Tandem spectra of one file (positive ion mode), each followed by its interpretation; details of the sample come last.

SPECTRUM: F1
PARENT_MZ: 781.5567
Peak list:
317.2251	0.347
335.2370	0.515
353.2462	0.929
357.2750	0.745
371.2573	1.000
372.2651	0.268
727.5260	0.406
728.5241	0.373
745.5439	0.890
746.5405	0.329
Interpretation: C48H77O8+; most likely C48H76O8 as [M+H]+. No structure assigned. (p = 0.72). tR 6.2 min.
Fragment ions: 727.5260 = C48H71O5+ loss of 3 H2O | 371.2573 = C24H35O3+ | 357.2750 = C24H37O2+ | 353.2462 = C24H33O2+ | 335.2370 = C24H31O+ | 317.2251 = C24H29+
Possible structures for C48H76O8 [M+H]+ (probability): CC(CCC(=O)O)C1CCC2C3C(O)CC4CC(OC(=O)CCC(C)C5CCC6C7C(=O)CC8CC(O)CCC8(C)C7CC(O)C56C)CCC4(C)C3CCC12C (in silico) (0.14) | other (0.86)

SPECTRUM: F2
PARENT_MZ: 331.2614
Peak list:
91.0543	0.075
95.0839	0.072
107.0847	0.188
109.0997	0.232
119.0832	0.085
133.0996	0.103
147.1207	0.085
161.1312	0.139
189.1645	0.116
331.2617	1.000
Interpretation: Composition C22H35O2+; not identified further. tR 6.6 min.

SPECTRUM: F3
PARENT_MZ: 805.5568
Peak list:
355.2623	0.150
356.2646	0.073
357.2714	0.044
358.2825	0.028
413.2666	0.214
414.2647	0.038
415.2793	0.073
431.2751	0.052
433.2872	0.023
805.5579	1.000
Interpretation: Best ion formula, uncertain: C48H78NaO8+. Another ion of the same compound would help confirm this. (p = 0.86). tR 6.7 min.
Fragment ions: 805.5579 = C48H78NaO8+ (precursor) | 357.2714 = C22H38NaO2+ | 355.2623 = C24H35O2+

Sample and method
Organism or sample type: Homo sapiens
Acquired on: maXis
Run details: extract: methanol-water (1:1); clinical group: healthy; material: feces; method: reverse phase C18, ESI positive, maXis II
Study: twin study
MassIVE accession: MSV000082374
